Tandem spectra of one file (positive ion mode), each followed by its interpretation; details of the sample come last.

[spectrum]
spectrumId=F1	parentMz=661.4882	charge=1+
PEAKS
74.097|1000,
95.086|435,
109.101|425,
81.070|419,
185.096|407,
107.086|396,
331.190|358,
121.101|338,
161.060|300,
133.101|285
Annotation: By mass alone: 109.101 C8H13+, 107.086 C8H11+, 95.086 C7H11+, 81.070 C6H9+, 74.097 C4H12N+. No formula scored well. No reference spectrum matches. Observed at 501 s.

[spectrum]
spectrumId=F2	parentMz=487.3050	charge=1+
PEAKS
74.097|1000,
147.044|736 = C9H7O2+,
121.101|416,
95.086|398 = C7H11+,
107.086|396 = C8H11+,
81.070|350 = C6H9+,
109.101|347 = C8H13+,
135.117|331,
137.060|308 = C8H9O2+,
93.070|288 = C7H9+
Annotation: Best ion formula, uncertain: C29H43O6+. The call may need more than this one scan. Observed at 502 s.

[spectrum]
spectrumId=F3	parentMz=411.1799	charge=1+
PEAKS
74.097|1000,
323.128|630 = C20H19O4+ (loss of C4H8O2),
291.101|493 = C19H15O3+,
95.086|349 = C7H11+,
109.101|345 = C8H13+,
107.086|316 = C8H11+,
81.070|307 = C6H9+,
133.101|295,
121.101|286,
93.070|229 = C7H9+
Annotation: Best ion formula, uncertain: C24H27O6+. Observed at 502 s.

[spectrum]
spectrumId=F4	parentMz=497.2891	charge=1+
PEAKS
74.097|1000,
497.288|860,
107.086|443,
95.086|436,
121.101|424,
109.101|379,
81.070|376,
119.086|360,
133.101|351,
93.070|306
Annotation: By mass alone: 119.086 C9H11+, 109.101 C8H13+, 107.086 C8H11+, 95.086 C7H11+, 93.070 C7H9+, 81.070 C6H9+, 74.097 C4H12N+. No formula scored well. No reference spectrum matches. Observed at 501 s.

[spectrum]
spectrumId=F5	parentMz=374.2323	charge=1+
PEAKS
74.097|1000 = C4H12N+,
190.122|400 = C12H16NO+,
119.086|309 = C9H11+,
258.185|300 = C17H24NO+,
121.065|299 = C8H9O+,
232.170|232 = C15H22NO+,
125.060|208 = C7H9O2+,
356.222|199 = C22H30NO3+ (loss of H2O),
95.086|197 = C7H11+,
121.101|180
Annotation: Ion C22H32NO4+, likely [M+H]+ of C22H31NO4; structure open. Observed at 502 s.

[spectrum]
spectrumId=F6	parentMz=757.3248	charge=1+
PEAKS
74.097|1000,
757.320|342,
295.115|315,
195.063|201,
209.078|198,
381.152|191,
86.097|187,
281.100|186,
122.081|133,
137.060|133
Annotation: By mass alone: 137.060 C8H9O2+, 122.081 C4H12NO3+, 86.097 C5H12N+. Commonly read as 86.097 (leucine or isoleucine immonium), though other structures fit. No formula scored well. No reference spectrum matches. Observed at 502 s.

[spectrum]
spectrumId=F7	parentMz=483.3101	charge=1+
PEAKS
74.097|1000,
95.086|825 = C7H11+,
81.070|812 = C6H9+,
107.086|633 = C8H11+,
121.101|625,
109.101|617 = C8H13+,
133.101|530,
93.070|511 = C7H9+,
135.117|436,
119.086|402 = C9H11+
Annotation: Best ion formula, uncertain: C30H43O5+. This ion alone may not settle the call. Observed at 501 s.

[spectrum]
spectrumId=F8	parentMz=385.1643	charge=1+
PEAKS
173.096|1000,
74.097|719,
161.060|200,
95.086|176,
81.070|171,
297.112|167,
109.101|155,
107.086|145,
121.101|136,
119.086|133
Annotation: By mass alone: 119.086 C9H11+, 109.101 C8H13+, 107.086 C8H11+, 95.086 C7H11+, 81.070 C6H9+. No formula scored well. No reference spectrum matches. Observed at 502 s.

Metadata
Source given for the study: environmental samples
Mass spectrometer: Q Exactive HF
Preparation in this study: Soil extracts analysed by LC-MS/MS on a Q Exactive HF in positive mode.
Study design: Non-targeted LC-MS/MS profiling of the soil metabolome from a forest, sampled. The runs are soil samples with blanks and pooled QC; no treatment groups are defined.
Method: positive mode LC-MS/MS, Q Exactive HF
Material: forest soil
Setting: forest
Data set: Tuebingen Forest Soil Meta-Metabolome
